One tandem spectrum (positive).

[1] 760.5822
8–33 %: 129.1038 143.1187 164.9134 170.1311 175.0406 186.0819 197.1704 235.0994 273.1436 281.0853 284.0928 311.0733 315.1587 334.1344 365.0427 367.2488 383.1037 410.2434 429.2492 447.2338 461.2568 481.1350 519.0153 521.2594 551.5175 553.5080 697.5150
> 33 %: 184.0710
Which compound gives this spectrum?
Ion formula probably C42H83NO8P+. RT 352 s.

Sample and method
Organism or sample type: Homo sapiens
Instrument: maXis
Sample metadata: clinical group: non-cystic fibrosis; material: sputum; time: day -71; method: maXis
Data set: Rapid Response non-CF1
Keywords: sputum
MassIVE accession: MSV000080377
